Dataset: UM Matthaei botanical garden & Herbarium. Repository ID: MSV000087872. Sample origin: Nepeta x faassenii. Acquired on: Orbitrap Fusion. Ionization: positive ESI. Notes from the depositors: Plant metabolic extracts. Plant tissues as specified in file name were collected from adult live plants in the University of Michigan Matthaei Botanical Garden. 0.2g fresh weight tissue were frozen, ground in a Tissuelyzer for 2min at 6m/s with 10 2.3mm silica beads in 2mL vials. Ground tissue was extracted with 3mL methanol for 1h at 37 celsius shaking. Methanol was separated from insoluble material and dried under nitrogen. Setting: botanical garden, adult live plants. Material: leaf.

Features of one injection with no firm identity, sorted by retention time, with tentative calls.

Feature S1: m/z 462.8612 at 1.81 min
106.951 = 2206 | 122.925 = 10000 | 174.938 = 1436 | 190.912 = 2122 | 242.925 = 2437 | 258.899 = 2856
Reads as inorganic or metal-containing ion. Confidence 0.80.

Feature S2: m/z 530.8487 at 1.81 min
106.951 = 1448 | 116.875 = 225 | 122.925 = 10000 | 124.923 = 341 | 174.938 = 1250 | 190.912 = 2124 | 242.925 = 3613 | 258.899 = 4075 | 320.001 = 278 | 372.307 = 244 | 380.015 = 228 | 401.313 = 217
Reads as inorganic or metal-containing ion. Confidence 0.80.

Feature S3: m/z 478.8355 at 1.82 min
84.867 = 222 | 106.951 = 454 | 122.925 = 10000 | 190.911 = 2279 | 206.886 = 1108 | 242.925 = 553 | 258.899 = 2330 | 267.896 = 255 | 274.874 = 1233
Reads as inorganic or metal-containing ion. Confidence 0.80.

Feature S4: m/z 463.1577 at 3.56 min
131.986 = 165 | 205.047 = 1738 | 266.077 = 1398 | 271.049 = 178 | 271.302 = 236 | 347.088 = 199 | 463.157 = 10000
Tentative composition C21H28NaO10+. Confidence 0.74.
Peak formulas, by exact mass: m/z 463.157 C21H28NaO10+ precursor; m/z 266.077 C11H15NaO6+•; m/z 205.047 C9H10NaO4+

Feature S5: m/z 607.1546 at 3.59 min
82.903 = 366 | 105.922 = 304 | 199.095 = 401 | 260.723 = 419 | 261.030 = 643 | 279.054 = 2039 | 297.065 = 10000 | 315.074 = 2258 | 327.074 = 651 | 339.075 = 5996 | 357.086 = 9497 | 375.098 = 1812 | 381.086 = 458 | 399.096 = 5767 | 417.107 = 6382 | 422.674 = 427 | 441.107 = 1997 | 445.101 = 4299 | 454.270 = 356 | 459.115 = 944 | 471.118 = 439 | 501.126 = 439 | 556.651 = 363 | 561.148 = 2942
Tentative composition C26H30NaO15+. What was isolated is the M+2 isotope of that ion.

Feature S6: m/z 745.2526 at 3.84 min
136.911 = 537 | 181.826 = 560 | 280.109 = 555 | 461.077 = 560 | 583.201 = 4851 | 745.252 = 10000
Tentative composition C31H46NaO19+. Confidence 0.60.
Peak formulas, by exact mass: m/z 745.252 C31H46NaO19+ precursor; m/z 583.201 C25H36NaO14+; m/z 280.109 C18H16O3+•

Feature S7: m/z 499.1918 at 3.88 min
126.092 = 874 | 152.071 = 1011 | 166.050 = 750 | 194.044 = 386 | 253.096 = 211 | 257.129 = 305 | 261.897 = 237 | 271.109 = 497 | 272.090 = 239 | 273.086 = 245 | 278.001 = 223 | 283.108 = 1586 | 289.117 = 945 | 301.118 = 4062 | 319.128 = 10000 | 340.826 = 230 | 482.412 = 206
C22H31N2O11+; most likely C22H30N2O11 as [M+H]+. No structure assigned. Confidence 0.86.
Peak formulas, by exact mass: m/z 319.128 C16H19N2O5+; m/z 301.118 C16H17N2O4+; m/z 271.109 C15H15N2O3+; m/z 166.050 C8H8NO3+; m/z 152.071 C8H10NO2+; m/z 126.092 C7H12NO+

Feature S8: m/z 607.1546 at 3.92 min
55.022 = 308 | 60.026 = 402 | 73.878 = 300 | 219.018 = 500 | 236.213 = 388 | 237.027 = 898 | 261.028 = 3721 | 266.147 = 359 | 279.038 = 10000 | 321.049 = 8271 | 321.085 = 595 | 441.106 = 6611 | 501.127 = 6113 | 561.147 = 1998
Tentative composition C26H30NaO15+. What was isolated is the M+2 isotope of that ion.

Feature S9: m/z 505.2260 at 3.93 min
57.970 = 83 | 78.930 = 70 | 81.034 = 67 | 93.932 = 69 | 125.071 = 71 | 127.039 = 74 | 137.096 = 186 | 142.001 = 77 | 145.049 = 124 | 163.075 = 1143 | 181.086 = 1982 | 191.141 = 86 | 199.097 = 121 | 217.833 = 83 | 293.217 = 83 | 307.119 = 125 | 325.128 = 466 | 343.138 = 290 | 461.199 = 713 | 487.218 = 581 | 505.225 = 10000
Candidate ion formulas, none certain: C22H34N4NaO8+, score 0.10.

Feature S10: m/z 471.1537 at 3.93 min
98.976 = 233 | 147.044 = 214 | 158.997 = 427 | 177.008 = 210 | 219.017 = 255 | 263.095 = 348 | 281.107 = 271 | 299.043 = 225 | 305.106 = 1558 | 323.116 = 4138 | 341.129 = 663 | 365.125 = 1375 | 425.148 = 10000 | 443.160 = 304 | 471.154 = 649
Losses from the precursor: CH2O2 to 425.148. Candidate ion formulas, none certain: C19H27N4O8S+, score 0.15.

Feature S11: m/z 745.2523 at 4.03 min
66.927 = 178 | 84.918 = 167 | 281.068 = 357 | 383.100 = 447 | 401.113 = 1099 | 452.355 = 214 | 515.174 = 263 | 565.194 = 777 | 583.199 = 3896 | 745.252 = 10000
C31H46NaO19+; most likely C31H46O19 as [M+Na]+. No structure assigned. Another ion of the same compound would help confirm this. Confidence 0.89.
Peak formulas, by exact mass: m/z 745.252 C31H46NaO19+ precursor; m/z 583.199 C25H36NaO14+; m/z 565.194 C18H38NaO18+

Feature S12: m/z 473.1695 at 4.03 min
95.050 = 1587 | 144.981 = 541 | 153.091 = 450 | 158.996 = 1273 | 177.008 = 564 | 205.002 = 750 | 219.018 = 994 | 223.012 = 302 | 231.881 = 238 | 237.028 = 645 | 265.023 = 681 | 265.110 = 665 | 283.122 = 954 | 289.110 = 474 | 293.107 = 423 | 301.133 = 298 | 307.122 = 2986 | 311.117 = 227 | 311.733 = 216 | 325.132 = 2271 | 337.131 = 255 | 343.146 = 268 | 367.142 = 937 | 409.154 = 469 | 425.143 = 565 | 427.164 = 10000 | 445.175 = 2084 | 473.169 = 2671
Reads as metal adduct ion. Confidence 0.50.

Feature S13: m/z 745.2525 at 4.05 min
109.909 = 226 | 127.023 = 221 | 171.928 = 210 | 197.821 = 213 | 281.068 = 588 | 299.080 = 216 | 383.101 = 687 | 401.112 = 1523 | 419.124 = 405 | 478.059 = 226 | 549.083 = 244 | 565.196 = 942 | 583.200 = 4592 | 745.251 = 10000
C31H46NaO19+; most likely C31H46O19 as [M+Na]+. No structure assigned. Another ion of the same compound would help confirm this. Confidence 0.89.
Peak formulas, by exact mass: m/z 745.251 C31H46NaO19+ precursor; m/z 583.200 C25H36NaO14+; m/z 127.023 C2H7O6+

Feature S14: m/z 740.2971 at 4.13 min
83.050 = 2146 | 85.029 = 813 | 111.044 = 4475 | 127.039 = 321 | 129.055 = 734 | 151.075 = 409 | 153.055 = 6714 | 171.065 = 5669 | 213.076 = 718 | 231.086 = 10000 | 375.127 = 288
C31H50NO19+; most likely C31H46O19 as [M+NH4]+. No structure assigned. This scan alone may not settle the call. Confidence 0.89.
Peak formulas, by exact mass: m/z 231.086 C10H15O6+; m/z 213.076 C10H13O5+; m/z 171.065 C8H11O4+; m/z 153.055 C8H9O3+; m/z 151.075 C9H11O2+; m/z 129.055 C6H9O3+; m/z 111.044 C6H7O2+; m/z 85.029 C4H5O2+; m/z 83.050 C5H7O+

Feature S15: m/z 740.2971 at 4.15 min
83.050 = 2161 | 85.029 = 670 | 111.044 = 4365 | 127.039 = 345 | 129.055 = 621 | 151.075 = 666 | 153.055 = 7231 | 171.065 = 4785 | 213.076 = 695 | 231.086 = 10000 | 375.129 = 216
C31H50NO19+; most likely C31H46O19 as [M+NH4]+. No structure assigned. This scan alone may not settle the call. Confidence 0.89.
Peak formulas, by exact mass: m/z 231.086 C10H15O6+; m/z 213.076 C10H13O5+; m/z 171.065 C8H11O4+; m/z 153.055 C8H9O3+; m/z 151.075 C9H11O2+; m/z 129.055 C6H9O3+; m/z 111.044 C6H7O2+; m/z 85.029 C4H5O2+; m/z 83.050 C5H7O+
